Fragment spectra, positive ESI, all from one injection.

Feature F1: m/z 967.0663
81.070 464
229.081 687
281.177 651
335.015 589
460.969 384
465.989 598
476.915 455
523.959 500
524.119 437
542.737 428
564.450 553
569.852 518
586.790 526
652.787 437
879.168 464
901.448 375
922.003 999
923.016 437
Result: Small ions: 81.070 C6H9+. No confident formula. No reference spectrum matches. Retention time: 108 s.

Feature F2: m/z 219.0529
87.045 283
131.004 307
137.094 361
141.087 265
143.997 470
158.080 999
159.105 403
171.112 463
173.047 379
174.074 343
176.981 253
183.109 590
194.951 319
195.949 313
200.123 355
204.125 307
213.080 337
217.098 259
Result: Precursor loses CH2O2 to 173.047. No confident formula. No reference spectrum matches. Retention time: 64 s.

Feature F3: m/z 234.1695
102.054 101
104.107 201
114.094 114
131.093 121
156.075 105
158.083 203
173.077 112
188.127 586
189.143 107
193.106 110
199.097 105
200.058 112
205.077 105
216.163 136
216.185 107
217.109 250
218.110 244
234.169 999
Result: Ion formula probably C11H24NO4+. Retention time: 180 s.

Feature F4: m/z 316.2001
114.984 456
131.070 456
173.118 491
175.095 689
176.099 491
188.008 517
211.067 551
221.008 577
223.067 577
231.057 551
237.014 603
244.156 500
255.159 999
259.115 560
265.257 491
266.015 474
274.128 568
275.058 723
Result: No confident formula. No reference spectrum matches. Retention time: 144 s.

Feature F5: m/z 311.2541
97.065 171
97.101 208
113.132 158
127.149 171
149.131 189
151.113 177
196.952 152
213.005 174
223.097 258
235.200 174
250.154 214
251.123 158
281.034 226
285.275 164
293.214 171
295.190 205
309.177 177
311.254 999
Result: Small ions: 127.149 C9H19+, 113.132 C8H17+, 97.101 C7H13+, 97.065 C6H9O+. No confident formula. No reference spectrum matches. Retention time: 75 s.

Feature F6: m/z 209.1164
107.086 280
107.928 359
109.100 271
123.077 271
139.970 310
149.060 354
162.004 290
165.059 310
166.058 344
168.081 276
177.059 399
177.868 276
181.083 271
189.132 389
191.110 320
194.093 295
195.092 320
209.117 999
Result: Ion formula probably C12H17O3+. A better scan would help confirm this. Some main peaks are unassigned, so the spectrum may be mixed. Retention time: 88 s.

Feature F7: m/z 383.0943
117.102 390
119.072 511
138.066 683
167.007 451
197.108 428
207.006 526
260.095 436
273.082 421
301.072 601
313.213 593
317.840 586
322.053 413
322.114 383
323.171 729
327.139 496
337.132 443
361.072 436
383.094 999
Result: Ion formula probably C15H20NaO10+. Another ion of the same compound would help confirm this. Some main peaks are unassigned, so the spectrum may be mixed. Retention time: 140 s.

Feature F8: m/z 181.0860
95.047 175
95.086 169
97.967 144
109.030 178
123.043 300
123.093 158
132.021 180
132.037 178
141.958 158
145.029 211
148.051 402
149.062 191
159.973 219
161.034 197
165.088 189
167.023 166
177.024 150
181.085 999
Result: Likely formula C10H12O3 ([M+H]+, ion C10H13O3+). Retention time: 183 s.

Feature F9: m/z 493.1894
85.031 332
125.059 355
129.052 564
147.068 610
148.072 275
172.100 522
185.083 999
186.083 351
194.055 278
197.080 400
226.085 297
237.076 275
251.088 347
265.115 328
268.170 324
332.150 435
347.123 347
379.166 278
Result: No confident formula. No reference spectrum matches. Retention time: 166 s.

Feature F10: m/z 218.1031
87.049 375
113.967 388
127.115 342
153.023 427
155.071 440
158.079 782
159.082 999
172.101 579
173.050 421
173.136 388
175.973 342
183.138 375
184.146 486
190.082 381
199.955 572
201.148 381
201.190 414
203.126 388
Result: Ion formula probably C9H16NO5+. The call may need more than this one scan. Some main peaks are unassigned, so the spectrum may be mixed. Retention time: 163 s.

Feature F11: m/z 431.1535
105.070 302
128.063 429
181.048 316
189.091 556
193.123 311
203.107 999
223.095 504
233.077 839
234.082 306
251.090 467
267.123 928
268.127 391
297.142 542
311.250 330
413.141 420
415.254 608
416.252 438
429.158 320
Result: Precursor loses H2O to 413.141, C6H12O6 to 251.090. Small ions: 105.070 C8H9+. No confident formula. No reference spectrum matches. Retention time: 173 s.

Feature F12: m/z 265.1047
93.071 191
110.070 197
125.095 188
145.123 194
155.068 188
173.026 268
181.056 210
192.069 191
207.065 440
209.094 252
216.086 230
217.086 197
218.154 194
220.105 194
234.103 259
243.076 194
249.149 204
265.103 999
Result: Small ions: 145.123 C8H17O2+, 93.071 C7H9+. No confident formula. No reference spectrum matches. Retention time: 183 s.

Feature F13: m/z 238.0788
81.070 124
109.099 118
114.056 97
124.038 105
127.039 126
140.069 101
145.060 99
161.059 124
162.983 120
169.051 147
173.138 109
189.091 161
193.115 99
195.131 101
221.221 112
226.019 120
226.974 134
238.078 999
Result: Small ions: 145.060 C5H9N2O3+. No confident formula. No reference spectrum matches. Retention time: 187 s.

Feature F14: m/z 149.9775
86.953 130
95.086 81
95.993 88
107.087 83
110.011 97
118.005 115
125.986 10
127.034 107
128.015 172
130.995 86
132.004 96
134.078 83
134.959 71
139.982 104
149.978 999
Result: Ion formula probably C4H5ClNOS+. Retention time: 109 s.

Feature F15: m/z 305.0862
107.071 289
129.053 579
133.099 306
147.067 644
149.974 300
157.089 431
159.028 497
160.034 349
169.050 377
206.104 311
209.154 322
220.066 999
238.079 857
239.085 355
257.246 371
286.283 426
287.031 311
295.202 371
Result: Precursor loses C6H10O4 to 159.028, C6H8O6 to 129.053. Small ions: 107.071 C4H11O3+. No confident formula. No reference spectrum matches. Retention time: 82 s.

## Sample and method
Species: Homo sapiens
Acquired on: maXis
Preparation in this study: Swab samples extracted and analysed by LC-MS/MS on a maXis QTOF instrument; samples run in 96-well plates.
Sample: material: skin of right hand
Study: Amazon skin and environmental samples
Tags: Amazon, skin, environment
Accession: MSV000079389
